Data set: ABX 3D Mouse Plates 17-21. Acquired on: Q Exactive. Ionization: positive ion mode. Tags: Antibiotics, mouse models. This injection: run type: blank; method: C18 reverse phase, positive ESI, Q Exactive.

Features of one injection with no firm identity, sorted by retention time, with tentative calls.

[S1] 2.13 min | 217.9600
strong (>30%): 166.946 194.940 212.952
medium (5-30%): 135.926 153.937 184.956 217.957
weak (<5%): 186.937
Reads as inorganic or metal-containing ion.

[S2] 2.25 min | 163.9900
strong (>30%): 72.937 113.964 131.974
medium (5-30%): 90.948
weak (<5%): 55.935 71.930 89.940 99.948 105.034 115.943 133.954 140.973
Reads as inorganic or metal-containing ion.

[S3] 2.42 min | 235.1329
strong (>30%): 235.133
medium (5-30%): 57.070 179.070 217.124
Likely formula C14H18O3 ([M+H]+, ion C14H19O3+).
Possible structures for C14H18O3 [M+H]+ (probability): CC(C)(C)c1cc(C(=O)O)c(O)c2c1CCC2 (15%); 7-tert-butyl-5,8-dihydroxy-3,4-dihydro-2H-naphthalen-1-one, CC(C)(C)c1cc(O)c2c(c1O)C(=O)CCC2 (4%); not listed (81%)
Assigned peaks: 57.070: C4H9+ (C10H10O3 lost); 179.070: C10H11O3+ (C4H8 lost); 235.133: precursor

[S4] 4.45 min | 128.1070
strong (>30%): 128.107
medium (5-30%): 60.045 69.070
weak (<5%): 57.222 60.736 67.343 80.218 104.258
The ion is C7H14NO+. This scan alone may not settle the call.
Possible structures for C7H13NO [M+H]+ (probability): N-cyclopentylacetamide, CC(=O)NC1CCCC1 (16%); 2,4,4-trimethyl-5,6-dihydro-1,3-oxazine, CC1=NC(C)(C)CCO1 (3%); not listed (81%)
Assigned peaks: 60.045: C2H6NO+ (C5H8 lost); 69.070: C5H9+ (C2H5NO lost); 128.107: precursor

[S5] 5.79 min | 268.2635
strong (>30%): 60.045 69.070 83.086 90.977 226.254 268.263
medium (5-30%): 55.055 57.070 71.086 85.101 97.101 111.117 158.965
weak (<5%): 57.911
Ion formula probably C17H34NO+.
Assigned peaks: 55.055: C4H7+; 57.070: C4H9+; 60.045: C2H6NO+; 69.070: C5H9+ (C12H25NO lost); 71.086: C5H11+ (C12H23NO lost); 83.086: C6H11+ (C11H23NO lost); 85.101: C6H13+ (C11H21NO lost); 97.101: C7H13+ (C10H21NO lost); 111.117: C8H15+ (C9H19NO lost); 226.254: C15H32N+ (C2H2O lost); 268.263: precursor

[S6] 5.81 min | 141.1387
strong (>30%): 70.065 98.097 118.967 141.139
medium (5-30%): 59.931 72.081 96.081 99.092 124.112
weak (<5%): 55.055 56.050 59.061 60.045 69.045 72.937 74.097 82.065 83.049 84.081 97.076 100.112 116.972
Likely formula C8H16N2 ([M+H]+, ion C8H17N2+).
Assigned peaks: 55.055: C4H7+ (C4H10N2 lost); 56.050: C3H6N+ (C5H11N lost); 59.061: C2H7N2+ (C6H10 lost); 69.045: C3H5N2+ (C5H12 lost); 70.065: C4H8N+ (C4H9N lost); 72.081: C4H10N+ (C4H7N lost); 74.097: C4H12N+ (C4H5N lost); 82.065: C5H8N+ (C3H9N lost); 84.081: C5H10N+ (C3H7N lost); 96.081: C6H10N+ (C2H7N lost); 97.076: C5H9N2+ (C3H8 lost); 98.097: C6H12N+ (C2H5N lost); 99.092: C5H11N2+ (C3H6 lost); 100.112: C6H14N+ (C2H3N lost); 124.112: C8H14N+ (NH3 lost); 141.139: precursor

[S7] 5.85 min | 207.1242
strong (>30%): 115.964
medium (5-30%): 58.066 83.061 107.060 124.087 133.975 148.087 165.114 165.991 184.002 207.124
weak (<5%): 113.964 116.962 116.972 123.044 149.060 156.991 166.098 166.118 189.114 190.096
The ion is C10H15N4O+. This ion alone may not settle the call. Some main peaks are unassigned, so the spectrum may be mixed.

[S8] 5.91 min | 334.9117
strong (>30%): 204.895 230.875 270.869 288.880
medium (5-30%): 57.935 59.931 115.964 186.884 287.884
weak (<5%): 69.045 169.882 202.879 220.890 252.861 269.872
Reads as inorganic or metal-containing ion.

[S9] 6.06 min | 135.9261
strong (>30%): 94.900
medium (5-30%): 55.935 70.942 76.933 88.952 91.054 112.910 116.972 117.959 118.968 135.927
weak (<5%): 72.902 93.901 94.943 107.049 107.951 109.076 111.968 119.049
Reads as inorganic or metal-containing ion.

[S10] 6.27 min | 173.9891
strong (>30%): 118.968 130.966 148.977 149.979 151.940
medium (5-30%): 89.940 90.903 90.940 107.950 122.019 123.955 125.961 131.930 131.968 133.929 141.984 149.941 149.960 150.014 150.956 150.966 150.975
Reads as inorganic or metal-containing ion.

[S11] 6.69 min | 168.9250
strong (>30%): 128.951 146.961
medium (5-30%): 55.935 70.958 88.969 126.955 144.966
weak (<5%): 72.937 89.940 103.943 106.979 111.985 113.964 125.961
Reads as inorganic or metal-containing ion.

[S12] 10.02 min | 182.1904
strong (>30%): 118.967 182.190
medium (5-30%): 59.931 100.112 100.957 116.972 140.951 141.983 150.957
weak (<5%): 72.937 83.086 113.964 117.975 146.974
The ion is C12H24N+. Some main peaks are unassigned, so the spectrum may be mixed.

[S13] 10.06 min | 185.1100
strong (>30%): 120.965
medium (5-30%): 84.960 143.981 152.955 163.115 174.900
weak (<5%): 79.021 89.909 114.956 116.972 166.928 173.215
Reads as inorganic or metal-containing ion.

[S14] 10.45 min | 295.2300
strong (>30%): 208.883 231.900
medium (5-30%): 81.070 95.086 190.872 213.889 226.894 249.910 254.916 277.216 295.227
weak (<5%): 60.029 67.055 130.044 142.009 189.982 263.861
No confident match or formula.

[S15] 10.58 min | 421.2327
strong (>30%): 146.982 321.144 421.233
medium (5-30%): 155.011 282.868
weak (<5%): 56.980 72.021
Likely Tri(butoxyethyl)phosphate, CCCCOCCOP(=O)(OCCOCCCC)OCCOCCCC or a close isomer (C18H39O7P, [M+Na]+).
Possible structures for C18H39O7P [M+Na]+ (probability): Tri(butoxyethyl)phosphate, CCCCOCCOP(=O)(OCCOCCCC)OCCOCCCC (37%); tris[2-(2-methylpropoxy)ethyl] phosphate, CC(C)COCCOP(=O)(OCCOCC(C)C)OCCOCC(C)C (16%); tris[2-[(2-methylpropan-2-yl)oxy]ethyl] phosphate, CC(C)(C)OCCOP(=O)(OCCOC(C)(C)C)OCCOC(C)(C)C (4%); not listed (43%)
Assigned peaks: 146.982: C2H5NaO4P+; 321.144: C12H27NaO6P+ (C6H12O lost); 421.233: precursor

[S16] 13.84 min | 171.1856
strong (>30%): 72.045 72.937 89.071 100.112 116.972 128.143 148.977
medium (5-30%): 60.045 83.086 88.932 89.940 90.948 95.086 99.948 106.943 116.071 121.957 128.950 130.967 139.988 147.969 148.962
The ion is C10H23N2+. This scan alone may not settle the call. Some main peaks are unassigned, so the spectrum may be mixed.

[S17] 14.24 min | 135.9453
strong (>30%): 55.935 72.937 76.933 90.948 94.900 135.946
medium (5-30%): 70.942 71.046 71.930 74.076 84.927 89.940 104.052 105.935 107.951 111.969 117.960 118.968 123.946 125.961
Reads as inorganic or metal-containing ion.

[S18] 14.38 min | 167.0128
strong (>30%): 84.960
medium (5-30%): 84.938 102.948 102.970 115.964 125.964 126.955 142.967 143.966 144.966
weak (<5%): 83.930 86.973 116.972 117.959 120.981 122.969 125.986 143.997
Reads as inorganic or metal-containing ion.
